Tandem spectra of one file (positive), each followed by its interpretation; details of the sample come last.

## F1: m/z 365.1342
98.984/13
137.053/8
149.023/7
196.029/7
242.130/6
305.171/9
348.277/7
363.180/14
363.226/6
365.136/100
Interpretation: Ion formula probably C20H22NaO5+. Another ion of the same compound would help confirm this. Observed at 594 s.

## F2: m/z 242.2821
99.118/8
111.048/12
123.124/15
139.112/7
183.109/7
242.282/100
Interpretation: Ion formula probably C16H36N+. This scan alone may not settle the call. Observed at 530 s.

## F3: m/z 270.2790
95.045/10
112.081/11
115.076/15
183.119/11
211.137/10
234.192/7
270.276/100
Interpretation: Ion formula probably C17H36NO+. This scan alone may not settle the call. Observed at 590 s.

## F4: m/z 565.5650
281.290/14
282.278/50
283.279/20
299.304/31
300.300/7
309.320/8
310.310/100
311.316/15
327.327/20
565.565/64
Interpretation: Ion formula probably C36H73N2O2+. Estimated probability 0.82. Observed at 587 s.
Peak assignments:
- 282.278 = C18H36NO+
- 299.304 = C18H39N2O+
- 310.310 = C20H40NO+
- 327.327 = C21H43O2+
- 565.565 = C36H73N2O2+ precursor
Ranked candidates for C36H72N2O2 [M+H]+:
- N-[2-(hexadecanoylamino)ethyl]octadecanamide, CCCCCCCCCCCCCCCCCC(=O)NCCNC(=O)CCCCCCCCCCCCCCC (0.29)
- N-[4-(hexadecanoylamino)butyl]hexadecanamide, CCCCCCCCCCCCCCCC(=O)NCCCCNC(=O)CCCCCCCCCCCCCCC (0.06)
- other (0.65)

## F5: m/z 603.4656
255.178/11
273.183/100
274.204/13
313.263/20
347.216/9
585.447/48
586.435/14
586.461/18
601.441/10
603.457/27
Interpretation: Ion formula probably C37H63O6+. This scan alone may not settle the call. Estimated probability 0.75. Observed at 529 s.
Peak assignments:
- 273.183 = C18H25O2+
- 585.447 = C37H61O5+ (H2O lost)
- 603.457 = C37H63O6+ precursor

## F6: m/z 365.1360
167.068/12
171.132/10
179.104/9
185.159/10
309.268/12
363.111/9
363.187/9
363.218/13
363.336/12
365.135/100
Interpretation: Ion formula probably C20H22NaO5+. Another ion of the same compound would help confirm this. Observed at 513 s.

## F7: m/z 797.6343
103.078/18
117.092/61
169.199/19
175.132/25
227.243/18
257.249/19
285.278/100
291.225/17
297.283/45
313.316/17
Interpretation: Small ions: 117.092 C6H13O2+. No formula scored well. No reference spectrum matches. Observed at 538 s.

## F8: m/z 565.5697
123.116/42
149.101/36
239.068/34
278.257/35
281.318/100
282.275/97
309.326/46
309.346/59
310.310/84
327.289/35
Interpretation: Ion formula probably C36H73N2O2+. This scan alone may not settle the call. Observed at 589 s.

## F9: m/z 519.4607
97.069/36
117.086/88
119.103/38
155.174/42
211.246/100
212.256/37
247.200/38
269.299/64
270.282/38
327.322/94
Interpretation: No formula scored well. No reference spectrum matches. Observed at 549 s.

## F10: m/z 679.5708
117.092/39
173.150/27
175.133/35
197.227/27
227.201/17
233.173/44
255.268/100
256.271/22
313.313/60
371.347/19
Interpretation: Small ions: 117.092 C6H13O2+. No formula scored well. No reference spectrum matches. Observed at 569 s.

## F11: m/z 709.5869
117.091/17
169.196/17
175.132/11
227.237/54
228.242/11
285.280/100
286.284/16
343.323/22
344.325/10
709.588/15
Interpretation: Ion formula probably C39H81O10+. This scan alone may not settle the call. Estimated probability 0.74. Observed at 548 s.
Peak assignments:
- 117.091 = C6H13O2+
- 169.196 = C12H25+
- 175.132 = C9H19O3+
- 227.237 = C15H31O+
- 285.280 = C18H37O2+
- 343.323 = C21H43O3+
- 709.588 = C39H81O10+ precursor
Ranked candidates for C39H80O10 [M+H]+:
- CCCCCCCCCCCCOC(C)COC(C)COC(C)COC(C)COC(C)COC(C)COC(C)COC(C)COC(C)CO (0.13)
- other (0.87)

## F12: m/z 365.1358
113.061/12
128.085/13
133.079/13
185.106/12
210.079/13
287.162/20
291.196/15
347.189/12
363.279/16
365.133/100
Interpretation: Ion formula probably C20H22NaO5+. Another ion of the same compound would help confirm this. Observed at 586 s.

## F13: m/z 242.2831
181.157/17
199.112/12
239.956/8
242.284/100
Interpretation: Ion formula probably C16H36N+. Observed at 523 s.

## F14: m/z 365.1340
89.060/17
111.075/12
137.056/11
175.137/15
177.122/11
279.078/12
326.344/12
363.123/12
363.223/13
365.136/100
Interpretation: Ion formula probably C20H22NaO5+. This scan alone may not settle the call. Observed at 531 s.

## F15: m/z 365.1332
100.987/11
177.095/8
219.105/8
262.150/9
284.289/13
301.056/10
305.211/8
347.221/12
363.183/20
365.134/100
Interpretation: Ion formula probably C20H22NaO5+. Another ion of the same compound would help confirm this. Observed at 529 s.

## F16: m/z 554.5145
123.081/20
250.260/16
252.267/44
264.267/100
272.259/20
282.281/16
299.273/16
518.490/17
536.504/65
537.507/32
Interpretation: Likely formula C34H67NO4 ([M+H]+, ion C34H68NO4+). Likely class: Sphingolipids. Estimated probability 0.82. Observed at 576 s.
Peak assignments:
- 123.081 = C8H11O+
- 252.267 = C17H34N+
- 264.267 = C18H34N+
- 272.259 = C16H34NO2+
- 282.281 = C18H36NO+
- 299.273 = C22H35+
- 518.490 = C34H64NO2+ (2 H2O lost)
- 536.504 = C34H66NO3+ (H2O lost)

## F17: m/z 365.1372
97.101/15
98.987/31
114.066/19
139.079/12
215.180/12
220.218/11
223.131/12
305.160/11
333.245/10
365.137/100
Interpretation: Ion formula probably C20H22NaO5+. This scan alone may not settle the call. Observed at 530 s.

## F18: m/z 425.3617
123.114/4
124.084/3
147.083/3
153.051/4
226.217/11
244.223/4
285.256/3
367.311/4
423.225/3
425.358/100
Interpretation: Ion formula probably C26H49O4+. This scan alone may not settle the call. Observed at 523 s.

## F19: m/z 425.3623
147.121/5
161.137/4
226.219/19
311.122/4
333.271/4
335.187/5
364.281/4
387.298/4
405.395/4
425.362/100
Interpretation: Ion formula probably C26H49O4+. This scan alone may not settle the call. Observed at 520 s.

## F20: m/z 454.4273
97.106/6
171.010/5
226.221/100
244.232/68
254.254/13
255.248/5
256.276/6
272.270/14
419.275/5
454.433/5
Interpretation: Ion formula probably C28H56NO3+. This scan alone may not settle the call. Much of the strong signal is not assigned to this ion. Observed at 552 s.

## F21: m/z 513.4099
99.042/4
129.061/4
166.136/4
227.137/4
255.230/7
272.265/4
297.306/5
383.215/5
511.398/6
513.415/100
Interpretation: Ion formula probably C28H58NaO6+. Another ion of the same compound would help confirm this. Observed at 512 s.

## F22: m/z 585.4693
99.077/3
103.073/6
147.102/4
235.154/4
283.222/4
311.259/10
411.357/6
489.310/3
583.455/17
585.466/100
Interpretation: Ion formula probably C32H66NaO7+. Another ion of the same compound would help confirm this. Observed at 545 s.

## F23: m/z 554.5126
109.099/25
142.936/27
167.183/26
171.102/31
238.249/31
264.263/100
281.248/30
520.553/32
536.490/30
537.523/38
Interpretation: Ion formula probably C34H68NO4+. Much of the strong signal is not assigned to this ion. Observed at 574 s.

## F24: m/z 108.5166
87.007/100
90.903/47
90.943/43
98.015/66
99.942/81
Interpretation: Reads as inorganic or metal-containing ion. This scan alone may not settle the call. Estimated probability 0.77. Observed at 600 s.

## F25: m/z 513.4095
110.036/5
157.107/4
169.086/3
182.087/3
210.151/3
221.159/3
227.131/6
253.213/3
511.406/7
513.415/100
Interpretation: Ion formula probably C28H58NaO6+. Another ion of the same compound would help confirm this. Observed at 514 s.

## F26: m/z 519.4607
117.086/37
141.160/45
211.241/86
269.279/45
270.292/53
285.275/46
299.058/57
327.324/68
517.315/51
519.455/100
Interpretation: No formula scored well. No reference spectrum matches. Observed at 548 s.

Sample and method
Species: Homo sapiens
Mass spectrometer: maXis
Preparation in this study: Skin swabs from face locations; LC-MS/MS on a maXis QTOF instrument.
Material: facial skin swab
Treatment: no cleanser (washout, water only)
Time: end of washout, week 4
Title: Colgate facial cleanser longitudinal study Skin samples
Keywords: Facial cleanser, skin, temporal
